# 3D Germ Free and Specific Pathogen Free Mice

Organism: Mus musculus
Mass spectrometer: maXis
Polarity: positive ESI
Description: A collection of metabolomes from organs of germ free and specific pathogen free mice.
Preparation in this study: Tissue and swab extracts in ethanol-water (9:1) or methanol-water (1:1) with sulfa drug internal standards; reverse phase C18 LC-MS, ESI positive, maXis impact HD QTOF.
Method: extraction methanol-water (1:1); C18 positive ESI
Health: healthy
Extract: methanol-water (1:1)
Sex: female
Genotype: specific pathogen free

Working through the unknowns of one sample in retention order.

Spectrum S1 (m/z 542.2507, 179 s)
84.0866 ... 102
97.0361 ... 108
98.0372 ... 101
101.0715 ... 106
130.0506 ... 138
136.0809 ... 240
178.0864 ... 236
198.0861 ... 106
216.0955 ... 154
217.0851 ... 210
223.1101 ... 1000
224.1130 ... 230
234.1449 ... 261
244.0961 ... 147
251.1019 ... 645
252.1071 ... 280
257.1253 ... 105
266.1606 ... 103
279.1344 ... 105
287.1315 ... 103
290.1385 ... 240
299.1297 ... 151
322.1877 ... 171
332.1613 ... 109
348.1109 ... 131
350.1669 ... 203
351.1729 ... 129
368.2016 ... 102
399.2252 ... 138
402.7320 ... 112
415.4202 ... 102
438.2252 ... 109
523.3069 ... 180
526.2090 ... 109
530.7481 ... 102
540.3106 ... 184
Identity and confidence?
By mass alone: 130.0506 C5H8NO3+, 101.0715 C4H9N2O+. No confident formula. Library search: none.

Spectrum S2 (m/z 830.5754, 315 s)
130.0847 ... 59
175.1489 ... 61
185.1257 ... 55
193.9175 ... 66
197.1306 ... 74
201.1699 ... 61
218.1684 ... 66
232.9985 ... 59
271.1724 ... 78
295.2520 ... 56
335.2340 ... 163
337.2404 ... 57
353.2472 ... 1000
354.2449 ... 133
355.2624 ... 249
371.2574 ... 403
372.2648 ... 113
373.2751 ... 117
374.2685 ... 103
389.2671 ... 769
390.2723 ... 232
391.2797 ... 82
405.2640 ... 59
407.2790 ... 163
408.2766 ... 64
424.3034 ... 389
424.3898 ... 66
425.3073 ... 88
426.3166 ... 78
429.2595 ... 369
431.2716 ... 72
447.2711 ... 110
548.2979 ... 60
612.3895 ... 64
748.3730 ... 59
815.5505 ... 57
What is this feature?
Ion formula probably C48H80NO10+. This ion alone may not settle the call. (p = 0.82).
Annotated peaks: m/z 612.3895 C36H54NO7+ | m/z 431.2716 C33H35+ | m/z 429.2595 C33H33+ | m/z 426.3166 C31H40N+ | m/z 408.2766 C23H38NO5+ | m/z 407.2790 C24H39O5+ | m/z 405.2640 C24H37O5+ | m/z 389.2671 C24H37O4+ | m/z 374.2685 C23H36NO3+ | m/z 373.2751 C24H37O3+ | m/z 372.2648 C24H36O3+• | m/z 371.2574 C24H35O3+ | m/z 355.2624 C24H35O2+ | m/z 354.2449 C23H32NO2+ | m/z 353.2472 C24H33O2+ | m/z 175.1489 C13H19+

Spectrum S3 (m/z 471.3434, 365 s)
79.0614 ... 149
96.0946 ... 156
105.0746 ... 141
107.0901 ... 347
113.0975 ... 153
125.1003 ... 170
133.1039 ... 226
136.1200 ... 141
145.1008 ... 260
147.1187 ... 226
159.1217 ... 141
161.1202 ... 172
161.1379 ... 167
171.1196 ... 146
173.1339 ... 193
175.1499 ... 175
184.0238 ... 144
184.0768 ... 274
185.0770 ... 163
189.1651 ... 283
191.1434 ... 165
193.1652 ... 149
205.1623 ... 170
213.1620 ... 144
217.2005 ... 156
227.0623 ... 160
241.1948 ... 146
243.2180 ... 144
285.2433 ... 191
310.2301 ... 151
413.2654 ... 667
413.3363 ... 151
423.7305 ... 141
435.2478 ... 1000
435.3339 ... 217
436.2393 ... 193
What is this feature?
By mass alone: 145.1008 C11H13+. No confident formula. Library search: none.

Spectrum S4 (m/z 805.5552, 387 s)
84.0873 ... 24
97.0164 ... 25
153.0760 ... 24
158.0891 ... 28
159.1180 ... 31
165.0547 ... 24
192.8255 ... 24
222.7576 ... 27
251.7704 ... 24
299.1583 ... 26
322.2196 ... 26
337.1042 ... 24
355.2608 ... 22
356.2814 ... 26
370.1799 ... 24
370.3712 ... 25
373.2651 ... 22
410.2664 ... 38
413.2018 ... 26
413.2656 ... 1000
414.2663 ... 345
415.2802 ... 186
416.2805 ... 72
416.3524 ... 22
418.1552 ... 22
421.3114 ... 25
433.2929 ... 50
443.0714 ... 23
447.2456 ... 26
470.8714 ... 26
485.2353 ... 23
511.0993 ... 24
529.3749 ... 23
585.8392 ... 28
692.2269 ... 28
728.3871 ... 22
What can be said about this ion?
Ion formula probably C48H78NaO8+. This ion alone may not settle the call. (p = 0.72).
Annotated peaks: m/z 415.2802 C24H40NaO4+ | m/z 413.2656 C24H38NaO4+
